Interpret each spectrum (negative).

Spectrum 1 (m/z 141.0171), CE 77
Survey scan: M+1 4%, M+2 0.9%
strong (>30%): 59.014 [C2H3O2- loss of C2H3NaO2]
Best ion formula, uncertain: C4H6NaO4-. Another ion of the same compound would help confirm this. Confidence 0.88. RT = 1075 s

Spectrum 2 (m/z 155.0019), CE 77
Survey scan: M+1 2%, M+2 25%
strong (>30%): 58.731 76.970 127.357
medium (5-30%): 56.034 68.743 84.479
The ion is C3H7O5S-. A better scan would help confirm this. RT = 1075 s

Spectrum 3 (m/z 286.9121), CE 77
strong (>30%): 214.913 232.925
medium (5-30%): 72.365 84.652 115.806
Likely inorganic or metal-containing ion. A better scan would help confirm this. Confidence 0.78. RT = 1075 s

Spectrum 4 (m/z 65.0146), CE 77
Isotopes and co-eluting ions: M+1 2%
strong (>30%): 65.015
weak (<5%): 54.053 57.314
The ion is C3HN2-. A better scan would help confirm this. RT = 1075 s

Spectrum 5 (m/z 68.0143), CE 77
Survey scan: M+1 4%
strong (>30%): 50.004 [C3N- loss of H2O] 68.014 [precursor]
medium (5-30%): 45.433 52.003
Likely formula C3H3NO ([M-H]-, ion C3H2NO-). Confidence 0.90. RT = 1076 s

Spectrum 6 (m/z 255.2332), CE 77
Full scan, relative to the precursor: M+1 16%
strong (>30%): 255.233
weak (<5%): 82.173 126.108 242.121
Best ion formula, uncertain: C16H31O2-. A better scan would help confirm this. RT = 1076 s

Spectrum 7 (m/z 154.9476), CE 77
strong (>30%): 154.948 [precursor]
medium (5-30%): 42.007 76.970 [CHO2S- loss of CH2O2S]
Best ion formula, uncertain: C2H3O4S2-. A better scan would help confirm this. Confidence 0.86. The spectrum may be mixed. RT = 1076 s

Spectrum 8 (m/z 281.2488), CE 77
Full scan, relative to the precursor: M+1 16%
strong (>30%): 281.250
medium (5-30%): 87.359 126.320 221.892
The ion is C18H33O2-. A better scan would help confirm this. RT = 1077 s

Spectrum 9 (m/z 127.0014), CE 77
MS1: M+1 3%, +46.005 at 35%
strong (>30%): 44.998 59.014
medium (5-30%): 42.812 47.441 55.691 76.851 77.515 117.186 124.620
Reads as salt cluster ion (C3H4O4Na-). Confidence 0.97. RT = 1077 s

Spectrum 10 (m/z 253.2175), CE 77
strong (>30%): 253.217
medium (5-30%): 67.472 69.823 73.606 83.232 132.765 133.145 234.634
The ion is C16H29O2-. A better scan would help confirm this. Much of the strong signal is not assigned to this ion. The spectrum may be mixed. RT = 1077 s

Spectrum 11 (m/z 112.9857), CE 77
strong (>30%): 68.996 [CF3- loss of CO2]
medium (5-30%): 99.143 106.071
Likely Trifluoroacetic acid, O=C(O)C(F)(F)F (C2HF3O2, [M-H]-). Class: Carboxylic acids and derivatives. A better scan would help confirm this. Confidence 0.78. RT = 1077 s.
Chance of each structure for C2HF3O2 [M-H]-: Trifluoroacetic acid, O=C(O)C(F)(F)F, p=0.78; other, p=0.22

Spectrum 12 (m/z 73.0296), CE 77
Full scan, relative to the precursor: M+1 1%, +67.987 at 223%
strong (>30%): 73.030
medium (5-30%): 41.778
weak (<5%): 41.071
Best ion formula, uncertain: C3H5O2-. A better scan would help confirm this. RT = 1078 s

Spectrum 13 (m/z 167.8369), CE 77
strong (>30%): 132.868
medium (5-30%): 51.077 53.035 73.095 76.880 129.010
Likely inorganic or metal-containing ion. A better scan would help confirm this. Confidence 0.78. RT = 1078 s

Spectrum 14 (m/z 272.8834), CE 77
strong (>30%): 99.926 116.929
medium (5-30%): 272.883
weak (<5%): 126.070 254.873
Likely inorganic or metal-containing ion. A better scan would help confirm this. Confidence 0.78. RT = 1078 s

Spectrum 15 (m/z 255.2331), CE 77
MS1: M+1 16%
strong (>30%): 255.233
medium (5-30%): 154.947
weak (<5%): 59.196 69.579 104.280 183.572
The ion is C16H31O2-. A better scan would help confirm this. RT = 1080 s

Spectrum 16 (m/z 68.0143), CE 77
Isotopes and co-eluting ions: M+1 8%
strong (>30%): 50.004 [C3N- loss of H2O] 68.014 [precursor]
medium (5-30%): 44.804 57.893 59.326
Likely formula C3H3NO ([M-H]-, ion C3H2NO-). Confidence 0.91. RT = 1080 s

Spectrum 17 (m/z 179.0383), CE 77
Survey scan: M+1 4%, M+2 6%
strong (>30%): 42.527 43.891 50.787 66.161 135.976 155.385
Best ion formula, uncertain: C6H11O4S-. A better scan would help confirm this. Much of the strong signal is not assigned to this ion. RT = 1080 s

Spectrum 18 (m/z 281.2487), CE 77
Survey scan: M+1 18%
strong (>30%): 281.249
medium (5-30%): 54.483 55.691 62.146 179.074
The ion is C18H33O2-. A better scan would help confirm this. RT = 1080 s

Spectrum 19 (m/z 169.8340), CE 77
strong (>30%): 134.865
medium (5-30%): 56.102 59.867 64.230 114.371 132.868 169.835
Likely inorganic or metal-containing ion. A better scan would help confirm this. Confidence 0.78. RT = 1080 s

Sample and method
Source: Escherichia coli
Mass spectrometer: Thermo Orbitrap Exploris 240
Strain: clinical isolate
Material: bacterial cell pellet
Dose: 4x MIC
Time: 2 h
Data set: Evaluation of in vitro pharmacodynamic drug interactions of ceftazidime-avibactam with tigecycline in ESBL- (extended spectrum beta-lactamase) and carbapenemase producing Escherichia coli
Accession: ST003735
